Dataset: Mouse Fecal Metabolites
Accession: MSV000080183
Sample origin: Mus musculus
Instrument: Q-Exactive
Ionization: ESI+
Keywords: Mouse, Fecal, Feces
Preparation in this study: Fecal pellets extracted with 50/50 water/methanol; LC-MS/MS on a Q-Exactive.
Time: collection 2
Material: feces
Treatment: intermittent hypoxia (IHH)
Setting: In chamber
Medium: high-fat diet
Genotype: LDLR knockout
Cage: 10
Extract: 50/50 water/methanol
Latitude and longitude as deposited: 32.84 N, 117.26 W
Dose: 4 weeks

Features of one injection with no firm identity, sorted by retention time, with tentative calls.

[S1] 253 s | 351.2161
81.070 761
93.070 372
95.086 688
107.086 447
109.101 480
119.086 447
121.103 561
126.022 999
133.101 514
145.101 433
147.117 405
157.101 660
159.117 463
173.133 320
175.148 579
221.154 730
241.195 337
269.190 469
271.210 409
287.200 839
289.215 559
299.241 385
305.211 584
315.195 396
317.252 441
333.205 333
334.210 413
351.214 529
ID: Ion C20H31O5+, likely [M+H]+ of C20H30O5; structure open.
Assigned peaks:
  m/z 81.070 C6H9+
  m/z 93.070 C7H9+
  m/z 95.086 C7H11+
  m/z 107.086 C8H11+
  m/z 109.101 C8H13+
  m/z 119.086 C9H11+
  m/z 133.101 C10H13+
  m/z 145.101 C11H13+
  m/z 147.117 C11H15+
  m/z 157.101 C12H13+ (loss of C8H18O5)
  m/z 159.117 C12H15+ (loss of C8H16O5)
  m/z 173.133 C13H17+ (loss of C7H14O5)
  m/z 175.148 C13H19+ (loss of C7H12O5)
  m/z 221.154 C14H21O2+ (loss of C6H10O3)
  m/z 241.195 C18H25+ (loss of C2H6O5)
  m/z 269.190 C19H25O+ (loss of CH6O4)
  m/z 287.200 C19H27O2+ (loss of CH2O2 + H2O)
  m/z 289.215 C19H29O2+ (loss of CH2O3)
  m/z 305.211 C19H29O3+ (loss of CH2O2)
  m/z 315.195 C20H27O3+ (loss of 2 H2O)
  m/z 333.205 C20H29O4+ (loss of H2O)
  m/z 351.214 precursor

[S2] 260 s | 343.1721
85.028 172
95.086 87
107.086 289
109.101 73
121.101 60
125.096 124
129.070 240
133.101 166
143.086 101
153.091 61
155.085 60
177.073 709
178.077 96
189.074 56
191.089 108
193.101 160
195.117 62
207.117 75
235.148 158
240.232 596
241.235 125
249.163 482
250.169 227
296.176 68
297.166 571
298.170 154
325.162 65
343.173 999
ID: Tentative composition C21H27O2S+.
Assigned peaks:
  m/z 85.028 C4H5O2+
  m/z 95.086 C7H11+
  m/z 107.086 C8H11+
  m/z 109.101 C8H13+
  m/z 121.101 C9H13+
  m/z 125.096 C8H13O+
  m/z 129.070 C10H9+
  m/z 133.101 C10H13+
  m/z 143.086 C11H11+
  m/z 153.091 C9H13O2+ (loss of C12H14S)
  m/z 155.085 C12H11+ (loss of C9H16O2S)
  m/z 177.073 C11H13S+ (loss of C10H14O2)
  m/z 189.074 C12H13S+ (loss of C9H14O2)
  m/z 191.089 C12H15S+ (loss of C9H12O2)
  m/z 193.101 C15H13+ (loss of C6H14O2S)
  m/z 195.117 C15H15+ (loss of C6H12O2S)
  m/z 207.117 C16H15+ (loss of C5H12O2S)
  m/z 235.148 C18H19+ (loss of C3H8O2S)
  m/z 249.163 C19H21+ (loss of C2H6O2S)
  m/z 297.166 C20H25S+ (loss of CH2O2)
  m/z 325.162 C21H25OS+ (loss of H2O)
  m/z 343.173 precursor

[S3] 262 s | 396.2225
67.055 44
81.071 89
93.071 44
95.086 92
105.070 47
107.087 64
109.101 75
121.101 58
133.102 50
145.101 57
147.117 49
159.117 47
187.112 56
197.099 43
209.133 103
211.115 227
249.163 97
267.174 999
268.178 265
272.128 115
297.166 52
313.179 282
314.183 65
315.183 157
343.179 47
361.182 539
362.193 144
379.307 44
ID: Tentative composition C21H34NO4S+.
Assigned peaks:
  m/z 67.055 C5H7+
  m/z 81.071 C6H9+
  m/z 93.071 C7H9+
  m/z 95.086 C7H11+
  m/z 105.070 C8H9+
  m/z 109.101 C8H13+
  m/z 121.101 C9H13+
  m/z 133.102 C10H13+
  m/z 145.101 C11H13+
  m/z 147.117 C11H15+
  m/z 159.117 C12H15+
  m/z 187.112 C13H15O+
  m/z 197.099 C11H17OS+ (loss of C10H17NO3)
  m/z 209.133 C16H17+ (loss of C5H17NO4S)
  m/z 211.115 C12H19OS+ (loss of C9H15NO3)
  m/z 249.163 C19H21+ (loss of C2H13NO4S)
  m/z 267.174 C19H23O+ (loss of C2H11NO3S)
  m/z 297.166 C20H25S+ (loss of CH9NO4)
  m/z 313.179 C20H25O3+ (loss of CH9NOS)
  m/z 315.183 C19H25NO3+•
  m/z 361.182 C21H29O3S+ (loss of H2O + NH3)
  m/z 362.193 C21H30O3S+•

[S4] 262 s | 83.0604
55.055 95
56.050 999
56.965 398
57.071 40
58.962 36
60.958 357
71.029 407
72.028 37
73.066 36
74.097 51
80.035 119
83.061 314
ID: Ion formula C4H7N2+; adduct and structure open. A better scan would help confirm this.

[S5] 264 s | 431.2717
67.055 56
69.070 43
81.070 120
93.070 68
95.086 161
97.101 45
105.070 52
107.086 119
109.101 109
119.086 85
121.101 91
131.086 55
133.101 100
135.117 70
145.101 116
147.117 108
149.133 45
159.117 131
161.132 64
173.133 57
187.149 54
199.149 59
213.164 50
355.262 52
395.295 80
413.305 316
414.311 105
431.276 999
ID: Mass differences fit HCl to 395.295. By mass alone: 173.133 C13H17+, 161.132 C12H17+, 159.117 C12H15+, 149.133 C11H17+, 147.117 C11H15+, 145.101 C11H13+, 135.117 C10H15+, 133.101 C10H13+, 131.086 C10H11+, 121.101 C9H13+, 119.086 C9H11+, 109.101 C8H13+, 107.086 C8H11+, 105.070 C8H9+, 97.101 C7H13+, 95.086 C7H11+, 93.070 C7H9+, 81.070 C6H9+, 69.070 C5H9+, 67.055 C5H7+. Formula: undetermined. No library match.

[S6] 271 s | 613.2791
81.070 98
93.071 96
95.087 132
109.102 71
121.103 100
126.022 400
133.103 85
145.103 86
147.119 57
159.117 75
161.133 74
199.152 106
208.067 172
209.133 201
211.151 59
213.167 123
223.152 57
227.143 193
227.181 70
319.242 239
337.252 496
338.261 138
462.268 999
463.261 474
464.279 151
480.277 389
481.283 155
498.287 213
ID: Tentatively 3-Sulfocholyltaurine, CC(CCC(=O)NCCS(=O)(=O)O)C1CCC2C3C(O)CC4CC(OS(=O)(=O)O)CCC4(C)C3CC(O)C12C or a related isomer (C26H45NO10S2, [M+NH4]+). Class: Steroids and steroid derivatives.
Structure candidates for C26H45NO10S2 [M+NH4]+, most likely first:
  3-Sulfocholyltaurine, CC(CCC(=O)NCCS(=O)(=O)O)C1CCC2C3C(O)CC4CC(OS(=O)(=O)O)CCC4(C)C3CC(O)C12C, p=0.27
  CC(CCC(=O)NCCS(=O)(=O)O)C1CCC2C3C(OS(=O)(=O)O)CC4CC(O)CCC4(C)C3CC(O)C12C, p=0.14
  CC(CCC(=O)NCCS(=O)(=O)O)C1CCC2C3C(O)CC4CC(O)CCC4(C)C3CC(OS(=O)(=O)O)C12C (in silico), p=0.03
  something else, p=0.56
Assigned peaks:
  m/z 81.070 C6H9+
  m/z 93.071 C7H9+
  m/z 95.087 C7H11+
  m/z 109.102 C8H13+
  m/z 126.022 C2H8NO3S+
  m/z 159.117 C12H15+
  m/z 161.133 C12H17+
  m/z 199.152 C12H23S+
  m/z 208.067 C10H12N2OS+•
  m/z 211.151 C13H23S+
  m/z 213.167 C13H25S+
  m/z 223.152 C14H23S+
  m/z 227.143 C16H19O+
  m/z 338.261 C24H34O+•
  m/z 463.261 C25H39N2O4S+ (loss of CH10O6S)

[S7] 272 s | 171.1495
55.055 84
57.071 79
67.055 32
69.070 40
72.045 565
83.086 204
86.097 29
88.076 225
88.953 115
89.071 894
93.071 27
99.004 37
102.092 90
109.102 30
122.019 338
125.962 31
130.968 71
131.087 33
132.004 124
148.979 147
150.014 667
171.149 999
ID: [M+H]+ of C9H18N2O; best candidate, uncertain: 3-Cyclohexyl-1,1-dimethylurea, CN(C)C(=O)NC1CCCCC1.
Structure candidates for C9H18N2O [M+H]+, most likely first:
  3-Cyclohexyl-1,1-dimethylurea, CN(C)C(=O)NC1CCCCC1, p=0.61
  something else, p=0.39
Assigned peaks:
  m/z 55.055 C4H7+ (loss of C5H12N2O)
  m/z 57.071 C4H9+ (loss of C5H10N2O)
  m/z 69.070 C5H9+ (loss of C4H10N2O)
  m/z 72.045 C3H6NO+ (loss of C6H13N)
  m/z 83.086 C6H11+ (loss of C3H8N2O)
  m/z 88.076 C4H10NO+ (loss of C5H9N)
  m/z 89.071 C3H9N2O+ (loss of C6H10)
  m/z 102.092 C5H12NO+ (loss of C4H7N)
  m/z 171.149 precursor

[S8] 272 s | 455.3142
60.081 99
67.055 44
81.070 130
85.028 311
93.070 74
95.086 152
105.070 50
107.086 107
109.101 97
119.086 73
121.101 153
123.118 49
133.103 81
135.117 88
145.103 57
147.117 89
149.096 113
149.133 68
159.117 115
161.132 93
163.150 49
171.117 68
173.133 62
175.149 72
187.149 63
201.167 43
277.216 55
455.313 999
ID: Tentative composition C27H44NaO4+.
Structure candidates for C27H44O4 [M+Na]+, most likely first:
  Calcitetrol, C=C1C(=CC=C2CCCC3(C)C2CCC3C(C)CCC(O)C(C)(C)O)CC(O)CC1O, p=0.47
  something else, p=0.53
Assigned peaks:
  m/z 67.055 C5H7+
  m/z 81.070 C6H9+
  m/z 85.028 C4H5O2+
  m/z 93.070 C7H9+
  m/z 95.086 C7H11+
  m/z 105.070 C8H9+
  m/z 107.086 C8H11+
  m/z 109.101 C8H13+
  m/z 119.086 C9H11+
  m/z 121.101 C9H13+
  m/z 135.117 C10H15+
  m/z 147.117 C11H15+
  m/z 149.096 C10H13O+
  m/z 149.133 C11H17+
  m/z 159.117 C12H15+
  m/z 161.132 C12H17+
  m/z 171.117 C13H15+
  m/z 173.133 C13H17+
  m/z 175.149 C13H19+
  m/z 187.149 C14H19+
  m/z 277.216 C18H29O2+ (loss of C9H15NaO2)
  m/z 455.313 precursor
